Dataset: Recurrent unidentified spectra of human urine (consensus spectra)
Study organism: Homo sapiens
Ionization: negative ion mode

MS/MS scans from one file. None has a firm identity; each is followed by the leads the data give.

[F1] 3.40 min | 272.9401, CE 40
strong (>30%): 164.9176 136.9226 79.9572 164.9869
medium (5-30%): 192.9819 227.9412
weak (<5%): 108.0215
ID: Reads as inorganic or metal-containing ion. Confidence 0.80.

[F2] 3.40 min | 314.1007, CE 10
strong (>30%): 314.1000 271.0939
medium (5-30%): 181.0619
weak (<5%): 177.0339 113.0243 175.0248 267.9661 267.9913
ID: Losses from the precursor: HNCO to 271.0939. C12H16N3O7-; most likely C12H17N3O7 as [M-H]-. No structure assigned. Confidence 0.87.
Chance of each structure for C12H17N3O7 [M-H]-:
COC1C(O)C(CO)OC1n1cc(CC(N)=O)c(=O)[nH]c1=O: 0.20
something else: 0.80

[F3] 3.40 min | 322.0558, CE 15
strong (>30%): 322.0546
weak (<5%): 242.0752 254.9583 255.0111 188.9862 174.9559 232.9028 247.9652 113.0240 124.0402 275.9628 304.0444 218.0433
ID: Reads as inorganic or metal-containing ion. Confidence 0.80.

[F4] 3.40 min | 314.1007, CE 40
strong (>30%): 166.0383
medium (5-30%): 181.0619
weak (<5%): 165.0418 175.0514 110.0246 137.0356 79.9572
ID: Tentative composition C12H16N3O7-. Confidence 0.68.
Chance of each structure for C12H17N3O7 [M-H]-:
COC1C(O)C(CO)OC1n1cc(CC(N)=O)c(=O)[nH]c1=O: 0.38
something else: 0.62

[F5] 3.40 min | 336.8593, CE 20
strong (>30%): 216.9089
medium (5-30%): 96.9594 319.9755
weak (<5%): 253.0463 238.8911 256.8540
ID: Reads as inorganic or metal-containing ion. Confidence 0.80.

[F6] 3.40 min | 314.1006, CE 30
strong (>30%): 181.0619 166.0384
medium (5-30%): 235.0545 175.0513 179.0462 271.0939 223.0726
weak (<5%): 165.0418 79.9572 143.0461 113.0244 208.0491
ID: C12H16N3O7-; most likely C12H17N3O7 as [M-H]-. No structure assigned. Confidence 0.85.
Chance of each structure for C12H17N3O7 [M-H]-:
COC1C(O)C(CO)OC1n1cc(CC(N)=O)c(=O)[nH]c1=O: 0.19
something else: 0.81

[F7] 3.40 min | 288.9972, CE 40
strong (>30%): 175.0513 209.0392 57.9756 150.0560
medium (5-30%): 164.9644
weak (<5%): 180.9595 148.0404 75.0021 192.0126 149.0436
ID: Losses from the precursor: SO3 to 209.0392. Formula candidates: C9H9N2O5S2- 0.56.

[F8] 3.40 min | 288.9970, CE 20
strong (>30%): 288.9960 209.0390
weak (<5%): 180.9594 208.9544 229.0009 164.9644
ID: Losses from the precursor: SO3 to 209.0390. Formula candidates: C9H9N2O5S2- 0.46.

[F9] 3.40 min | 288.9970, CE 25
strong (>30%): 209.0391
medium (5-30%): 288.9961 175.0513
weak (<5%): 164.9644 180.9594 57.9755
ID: Losses from the precursor: SO3 to 209.0391. Formula candidates: C9H9N2O5S2- 0.69.

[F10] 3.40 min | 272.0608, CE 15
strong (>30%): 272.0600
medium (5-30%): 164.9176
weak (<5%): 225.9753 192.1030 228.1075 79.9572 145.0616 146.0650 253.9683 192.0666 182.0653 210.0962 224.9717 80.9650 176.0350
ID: Losses from the precursor: SO3 to 192.1030. Tentative composition C11H14NO5S-.

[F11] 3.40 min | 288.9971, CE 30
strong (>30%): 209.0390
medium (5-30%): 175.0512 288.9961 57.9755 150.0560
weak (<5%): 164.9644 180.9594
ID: Losses from the precursor: SO3 to 209.0390. Formula candidates: C9H9N2O5S2- 0.62.

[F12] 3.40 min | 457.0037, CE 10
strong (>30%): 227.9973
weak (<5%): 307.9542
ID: The ion at 227.9973 would be the monomer if this is a proton-bound dimer. Formula candidates: C16H13N2O10S2- 0.09.

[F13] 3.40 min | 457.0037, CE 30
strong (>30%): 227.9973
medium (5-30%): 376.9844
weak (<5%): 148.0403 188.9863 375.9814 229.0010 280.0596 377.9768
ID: The ion at 227.9973 would be the monomer if this is a proton-bound dimer. Formula candidates: C16H13N2O10S2- 0.43.

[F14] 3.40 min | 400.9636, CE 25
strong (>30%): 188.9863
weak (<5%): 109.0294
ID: Reads as inorganic or metal-containing ion. A better scan would help confirm this. Confidence 0.78.

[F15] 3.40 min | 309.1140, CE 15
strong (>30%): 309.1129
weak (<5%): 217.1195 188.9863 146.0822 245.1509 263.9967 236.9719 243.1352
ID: Ion formula C11H21N2O6S-; adduct and structure open. A better scan would help confirm this. Confidence 0.97.

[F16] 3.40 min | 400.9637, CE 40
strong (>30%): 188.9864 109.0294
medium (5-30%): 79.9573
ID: Reads as inorganic or metal-containing ion. Confidence 0.80.

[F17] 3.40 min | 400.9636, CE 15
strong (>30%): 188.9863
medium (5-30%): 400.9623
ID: Reads as inorganic or metal-containing ion. A better scan would help confirm this. Confidence 0.78.

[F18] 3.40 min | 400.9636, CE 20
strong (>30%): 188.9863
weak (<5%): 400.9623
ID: Reads as inorganic or metal-containing ion. A better scan would help confirm this. Confidence 0.78.

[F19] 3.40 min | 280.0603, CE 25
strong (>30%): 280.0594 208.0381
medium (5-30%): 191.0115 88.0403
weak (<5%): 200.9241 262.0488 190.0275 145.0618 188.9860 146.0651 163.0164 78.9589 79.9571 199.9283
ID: By mass alone: 88.0403 C3H6NO2-.

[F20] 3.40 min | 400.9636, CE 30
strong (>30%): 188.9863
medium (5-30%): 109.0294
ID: Reads as inorganic or metal-containing ion. A better scan would help confirm this. Confidence 0.78.

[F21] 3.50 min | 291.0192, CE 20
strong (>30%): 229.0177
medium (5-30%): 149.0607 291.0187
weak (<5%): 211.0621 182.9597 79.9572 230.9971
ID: Formula candidates: C10H11O8S- 0.70; C11H7N4O4S- 0.30.

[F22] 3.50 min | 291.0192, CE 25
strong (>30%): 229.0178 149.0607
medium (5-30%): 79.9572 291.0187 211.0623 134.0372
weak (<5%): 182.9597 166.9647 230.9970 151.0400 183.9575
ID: Formula candidates: C10H11O8S- 0.60; C11H7N4O4S- 0.37.

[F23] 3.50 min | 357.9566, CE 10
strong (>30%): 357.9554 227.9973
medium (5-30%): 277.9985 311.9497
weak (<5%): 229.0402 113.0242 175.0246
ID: Losses from the precursor: SO3 to 277.9985. Formula candidates: C10H10Cl2NO7S- 0.09.

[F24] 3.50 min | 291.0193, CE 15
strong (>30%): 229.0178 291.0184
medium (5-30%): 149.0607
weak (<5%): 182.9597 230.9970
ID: Formula candidates: C10H11O8S- 0.69; C11H7N4O4S- 0.31.

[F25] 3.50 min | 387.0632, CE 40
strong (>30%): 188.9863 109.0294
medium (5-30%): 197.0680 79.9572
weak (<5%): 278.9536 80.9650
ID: Formula candidates: C13H15N4O8S- 0.47.
